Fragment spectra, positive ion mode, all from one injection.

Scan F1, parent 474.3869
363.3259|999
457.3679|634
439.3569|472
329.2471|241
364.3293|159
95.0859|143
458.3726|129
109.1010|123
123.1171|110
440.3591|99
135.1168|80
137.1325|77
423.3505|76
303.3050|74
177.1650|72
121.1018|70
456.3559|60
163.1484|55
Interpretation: Small ions: 137.1325 C10H17+, 109.1010 C8H13+, 95.0859 C7H11+. No formula scored well. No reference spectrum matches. Observed at 12.4 min.

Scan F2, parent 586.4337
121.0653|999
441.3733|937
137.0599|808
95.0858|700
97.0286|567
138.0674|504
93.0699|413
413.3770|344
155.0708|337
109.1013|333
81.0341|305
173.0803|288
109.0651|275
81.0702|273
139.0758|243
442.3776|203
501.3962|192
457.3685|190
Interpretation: Small ions: 109.1013 C8H13+, 95.0858 C7H11+, 93.0699 C7H9+, 81.0702 C6H9+. Formula candidates: C32H60NO8+ 0.47. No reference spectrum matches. Observed at 12.4 min.

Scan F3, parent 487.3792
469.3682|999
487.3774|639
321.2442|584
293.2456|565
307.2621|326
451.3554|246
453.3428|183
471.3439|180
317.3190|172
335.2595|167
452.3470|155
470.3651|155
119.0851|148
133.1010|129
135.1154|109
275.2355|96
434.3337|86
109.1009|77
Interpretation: Ion formula C31H51O4+; adduct and structure open. A better scan would help confirm this. Observed at 12.5 min.

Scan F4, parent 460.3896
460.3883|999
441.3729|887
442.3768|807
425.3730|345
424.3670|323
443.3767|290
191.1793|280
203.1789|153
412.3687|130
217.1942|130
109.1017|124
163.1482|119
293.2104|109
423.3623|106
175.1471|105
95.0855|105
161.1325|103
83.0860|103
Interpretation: Small ions: 109.1017 C8H13+, 95.0855 C7H11+, 83.0860 C6H11+. No formula scored well. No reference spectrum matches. Observed at 12.6 min.

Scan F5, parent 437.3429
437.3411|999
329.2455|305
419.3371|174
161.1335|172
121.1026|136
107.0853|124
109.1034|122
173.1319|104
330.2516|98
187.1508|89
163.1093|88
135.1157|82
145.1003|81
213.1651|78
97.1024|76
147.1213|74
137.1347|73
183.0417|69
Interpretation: Ion formula C30H45O2+; adduct and structure open. A better scan would help confirm this. Observed at 12.6 min.

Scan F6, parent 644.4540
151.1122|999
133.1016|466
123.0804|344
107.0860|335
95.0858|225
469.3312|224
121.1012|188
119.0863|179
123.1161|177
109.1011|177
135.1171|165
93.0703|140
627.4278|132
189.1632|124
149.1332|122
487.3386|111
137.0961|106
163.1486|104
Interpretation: Ion formula probably C38H62NO7+. Observed at 12.6 min.
Peak formulas, by exact mass: 93.0703 C7H9+; 95.0858 C7H11+; 107.0860 C8H11+; 109.1011 C8H13+; 119.0863 C9H11+; 123.0804 C8H11O+; 137.0961 C9H13O+; 151.1122 C10H15O+; 469.3312 C30H45O4+ (loss of C8H17NO3); 627.4278 C38H59O7+ (loss of NH3)

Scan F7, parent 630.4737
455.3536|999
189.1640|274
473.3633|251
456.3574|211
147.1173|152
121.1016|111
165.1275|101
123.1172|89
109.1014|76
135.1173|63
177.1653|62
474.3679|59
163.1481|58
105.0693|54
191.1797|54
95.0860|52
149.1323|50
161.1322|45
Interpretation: Ion C38H64NO6+, likely [M+NH4]+ of C38H60O6; structure open. Observed at 12.6 min.
Peak formulas, by exact mass: 95.0860 C7H11+; 105.0693 C8H9+; 109.1014 C8H13+; 165.1275 C11H17O+; 177.1653 C13H21+; 189.1640 C14H21+; 191.1797 C14H23+; 455.3536 C30H47O3+ (loss of C8H17NO3); 473.3633 C30H49O4+ (loss of C8H15NO2)

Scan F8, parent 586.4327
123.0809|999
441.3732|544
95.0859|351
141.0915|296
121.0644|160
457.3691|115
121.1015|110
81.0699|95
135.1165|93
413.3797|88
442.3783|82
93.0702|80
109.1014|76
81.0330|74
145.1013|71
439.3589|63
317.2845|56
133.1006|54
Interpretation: Ion formula probably C32H60NO8+. This ion alone may not settle the call. Observed at 12.7 min.
Peak formulas, by exact mass: 81.0330 C5H5O+; 81.0699 C6H9+; 93.0702 C7H9+; 95.0859 C7H11+; 109.1014 C8H13+; 121.0644 C8H9O+; 123.0809 C8H11O+; 141.0915 C8H13O2+; 145.1013 C11H13+; 317.2845 C22H37O+; 413.3797 C29H49O+ (loss of C3H11NO7); 439.3589 C30H47O2+ (loss of C2H13NO6); 441.3732 C30H49O2+ (loss of C2H11NO6); 457.3691 C30H49O3+ (loss of C2H11NO5)

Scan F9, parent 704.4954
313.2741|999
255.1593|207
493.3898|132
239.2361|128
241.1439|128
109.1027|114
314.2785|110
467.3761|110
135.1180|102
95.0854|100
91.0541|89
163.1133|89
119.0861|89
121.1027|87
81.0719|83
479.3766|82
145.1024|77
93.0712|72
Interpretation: Ion formula probably C37H70NO11+. A better scan would help confirm this. Observed at 12.7 min.
Peak formulas, by exact mass: 91.0541 C7H7+; 93.0712 C7H9+; 95.0854 C7H11+; 109.1027 C8H13+; 119.0861 C9H11+; 145.1024 C11H13+; 163.1133 C11H15O+; 241.1439 C13H21O4+; 255.1593 C14H23O4+; 313.2741 C19H37O3+; 467.3761 C28H51O5+; 479.3766 C29H51O5+; 493.3898 C30H53O5+

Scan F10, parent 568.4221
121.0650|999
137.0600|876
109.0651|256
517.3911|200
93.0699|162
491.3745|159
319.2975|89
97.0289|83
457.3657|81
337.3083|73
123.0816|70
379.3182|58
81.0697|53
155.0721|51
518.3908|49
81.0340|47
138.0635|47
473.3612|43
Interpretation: Ion formula probably C32H58NO7+. Observed at 12.7 min.
Peak formulas, by exact mass: 81.0340 C5H5O+; 81.0697 C6H9+; 93.0699 C7H9+; 97.0289 C5H5O2+; 109.0651 C7H9O+; 121.0650 C8H9O+; 123.0816 C8H11O+; 137.0600 C8H9O2+; 473.3612 C30H49O4+ (loss of C2H9NO3); 491.3745 C30H51O5+ (loss of C2H7NO2)

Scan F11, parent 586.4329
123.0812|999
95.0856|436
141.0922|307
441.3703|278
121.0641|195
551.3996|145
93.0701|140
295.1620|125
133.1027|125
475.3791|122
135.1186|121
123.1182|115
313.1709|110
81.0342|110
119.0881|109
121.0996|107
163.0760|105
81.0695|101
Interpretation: Ion formula probably C32H60NO8+. This ion alone may not settle the call. Observed at 12.8 min.
Peak formulas, by exact mass: 81.0342 C5H5O+; 81.0695 C6H9+; 93.0701 C7H9+; 95.0856 C7H11+; 123.0812 C8H11O+; 141.0922 C8H13O2+; 163.0760 C10H11O2+; 475.3791 C30H51O4+ (loss of C2H9NO4); 551.3996 C32H55O7+ (loss of H2O + NH3)

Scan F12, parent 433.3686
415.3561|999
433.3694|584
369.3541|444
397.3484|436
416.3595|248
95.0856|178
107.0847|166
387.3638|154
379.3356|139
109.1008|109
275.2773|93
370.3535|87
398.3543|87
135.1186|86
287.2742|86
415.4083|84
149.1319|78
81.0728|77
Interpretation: Ion C28H49O3+, likely [M+H]+ of C28H48O3; structure open. A better scan would help confirm this. Observed at 12.8 min.
Peak formulas, by exact mass: 95.0856 C7H11+; 109.1008 C8H13+; 287.2742 C21H35+ (loss of C7H14O3); 369.3541 C27H45+ (loss of CH2O2 + H2O); 379.3356 C28H43+ (loss of 3 H2O); 387.3638 C27H47O+ (loss of CH2O2); 397.3484 C28H45O+ (loss of 2 H2O); 415.3561 C28H47O2+ (loss of H2O); 433.3694 C28H49O3+ precursor

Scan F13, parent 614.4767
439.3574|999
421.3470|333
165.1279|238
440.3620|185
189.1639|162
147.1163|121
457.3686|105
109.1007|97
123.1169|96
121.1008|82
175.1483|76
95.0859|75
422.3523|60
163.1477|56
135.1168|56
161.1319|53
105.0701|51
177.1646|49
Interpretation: Small ions: 105.0701 C8H9+, 95.0859 C7H11+. Formula candidates: C33H64N3O7+ 0.08. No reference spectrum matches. Observed at 12.9 min.

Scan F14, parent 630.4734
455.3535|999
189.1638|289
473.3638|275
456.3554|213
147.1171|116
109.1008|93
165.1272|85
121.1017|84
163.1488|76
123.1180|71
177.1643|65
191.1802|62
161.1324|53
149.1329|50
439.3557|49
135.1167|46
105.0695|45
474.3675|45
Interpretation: Ion C38H64NO6+, likely [M+NH4]+ of C38H60O6; structure open. Observed at 12.9 min.
Peak formulas, by exact mass: 105.0695 C8H9+; 109.1008 C8H13+; 165.1272 C11H17O+; 177.1643 C13H21+; 189.1638 C14H21+; 191.1802 C14H23+; 455.3535 C30H47O3+ (loss of C8H17NO3); 473.3638 C30H49O4+ (loss of C8H15NO2)

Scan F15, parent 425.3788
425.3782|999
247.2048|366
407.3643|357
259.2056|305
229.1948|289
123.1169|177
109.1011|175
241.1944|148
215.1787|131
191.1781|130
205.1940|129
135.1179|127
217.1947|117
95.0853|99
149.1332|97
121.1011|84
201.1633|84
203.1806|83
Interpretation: Ion formula C30H49O+; adduct and structure open. Observed at 12.9 min.
Peak formulas, by exact mass: 95.0853 C7H11+; 109.1011 C8H13+; 201.1633 C15H21+; 203.1806 C15H23+; 217.1947 C16H25+; 229.1948 C17H25+ (loss of C13H24O); 241.1944 C18H25+ (loss of C12H24O); 259.2056 C18H27O+ (loss of C12H22); 425.3782 C30H49O+ precursor

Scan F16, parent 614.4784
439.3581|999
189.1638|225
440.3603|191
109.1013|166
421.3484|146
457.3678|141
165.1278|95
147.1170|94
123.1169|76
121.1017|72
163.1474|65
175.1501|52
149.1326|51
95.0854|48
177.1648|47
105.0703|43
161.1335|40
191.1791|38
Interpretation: Small ions: 109.1013 C8H13+. No formula scored well. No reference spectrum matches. Observed at 12.9 min.

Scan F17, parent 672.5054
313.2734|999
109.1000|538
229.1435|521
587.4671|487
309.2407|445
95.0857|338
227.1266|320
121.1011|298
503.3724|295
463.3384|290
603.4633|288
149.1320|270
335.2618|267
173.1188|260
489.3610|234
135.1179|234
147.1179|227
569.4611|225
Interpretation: Small ions: 173.1188 C9H17O3+, 95.0857 C7H11+. No formula scored well. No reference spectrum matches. Observed at 12.9 min.

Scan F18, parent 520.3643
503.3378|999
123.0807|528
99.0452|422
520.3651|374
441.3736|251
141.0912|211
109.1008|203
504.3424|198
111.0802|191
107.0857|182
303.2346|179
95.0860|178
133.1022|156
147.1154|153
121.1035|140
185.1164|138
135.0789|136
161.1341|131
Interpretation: Ion formula probably C30H50NO6+. Observed at 13.0 min.
Peak formulas, by exact mass: 95.0860 C7H11+; 99.0452 C5H7O2+; 107.0857 C8H11+; 109.1008 C8H13+; 111.0802 C7H11O+; 123.0807 C8H11O+; 141.0912 C8H13O2+; 303.2346 C20H31O2+; 503.3378 C30H47O6+ (loss of NH3); 520.3651 C30H50NO6+ precursor

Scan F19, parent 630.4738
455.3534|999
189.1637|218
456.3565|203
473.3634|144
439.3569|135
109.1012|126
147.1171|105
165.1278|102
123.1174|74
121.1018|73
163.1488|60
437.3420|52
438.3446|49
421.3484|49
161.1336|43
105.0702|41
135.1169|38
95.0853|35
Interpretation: Ion C38H64NO6+, likely [M+NH4]+ of C38H60O6; structure open. Observed at 13.0 min.
Peak formulas, by exact mass: 105.0702 C8H9+; 109.1012 C8H13+; 165.1278 C11H17O+; 189.1637 C14H21+; 421.3484 C30H45O+; 437.3420 C30H45O2+ (loss of C8H19NO4); 439.3569 C30H47O2+ (loss of C8H17NO4); 455.3534 C30H47O3+ (loss of C8H17NO3); 473.3634 C30H49O4+ (loss of C8H15NO2)

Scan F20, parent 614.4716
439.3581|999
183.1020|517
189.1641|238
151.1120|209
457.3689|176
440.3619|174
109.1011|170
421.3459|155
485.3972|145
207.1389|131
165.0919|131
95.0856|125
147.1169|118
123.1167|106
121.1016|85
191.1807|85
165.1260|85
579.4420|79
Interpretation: Small ions: 109.1011 C8H13+, 95.0856 C7H11+. No formula scored well. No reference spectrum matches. Observed at 13.1 min.

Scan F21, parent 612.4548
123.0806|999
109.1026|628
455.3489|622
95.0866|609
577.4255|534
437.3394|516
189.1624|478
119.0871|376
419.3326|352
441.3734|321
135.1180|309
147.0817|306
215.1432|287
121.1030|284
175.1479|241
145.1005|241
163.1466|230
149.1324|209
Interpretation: Small ions: 119.0871 C9H11+, 109.1026 C8H13+, 95.0866 C7H11+. No formula scored well. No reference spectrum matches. Observed at 13.3 min.

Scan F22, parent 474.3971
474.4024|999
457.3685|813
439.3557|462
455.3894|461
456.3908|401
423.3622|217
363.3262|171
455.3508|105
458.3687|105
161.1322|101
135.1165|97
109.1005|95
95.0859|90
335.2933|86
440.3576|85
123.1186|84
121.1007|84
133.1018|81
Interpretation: Small ions: 95.0859 C7H11+. No formula scored well. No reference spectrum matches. Observed at 13.3 min.

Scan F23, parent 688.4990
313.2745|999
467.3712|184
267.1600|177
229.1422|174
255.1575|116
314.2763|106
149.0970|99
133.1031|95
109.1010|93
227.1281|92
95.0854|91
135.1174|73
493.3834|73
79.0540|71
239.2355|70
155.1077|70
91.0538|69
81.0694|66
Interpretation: Ion C37H70NO10+, likely [M+NH4]+ of C37H66O10; structure open. Observed at 13.3 min.
Peak formulas, by exact mass: 79.0540 C6H7+; 81.0694 C6H9+; 91.0538 C7H7+; 95.0854 C7H11+; 109.1010 C8H13+; 149.0970 C10H13O+; 155.1077 C9H15O2+; 227.1281 C12H19O4+; 267.1600 C15H23O4+; 313.2745 C19H37O3+

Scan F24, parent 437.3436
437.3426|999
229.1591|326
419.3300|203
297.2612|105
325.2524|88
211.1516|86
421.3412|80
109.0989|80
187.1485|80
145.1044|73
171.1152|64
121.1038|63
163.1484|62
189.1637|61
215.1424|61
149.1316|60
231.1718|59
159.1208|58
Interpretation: Ion formula C30H45O2+; adduct and structure open. Observed at 13.3 min.

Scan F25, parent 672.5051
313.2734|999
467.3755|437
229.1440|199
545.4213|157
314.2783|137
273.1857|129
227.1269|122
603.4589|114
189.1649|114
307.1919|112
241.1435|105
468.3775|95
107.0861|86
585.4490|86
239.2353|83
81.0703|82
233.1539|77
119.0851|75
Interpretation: Small ions: 107.0861 C8H11+, 81.0703 C6H9+. No formula scored well. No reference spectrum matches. Observed at 13.3 min.

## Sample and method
Source given for the study: eudicotyledons
Instrument: Maxis II q-TOF
Study design: Untargeted LC-MS/MS profiling of various Euphorbia species and plant parts (stems, trunks, pools) with QC and solvent blank runs. The design compares species, with no intervention.
Preparation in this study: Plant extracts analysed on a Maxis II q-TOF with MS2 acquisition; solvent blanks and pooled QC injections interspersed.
Dataset: Various plant parts
Tags: Euphorbia, LC-MS
Accession: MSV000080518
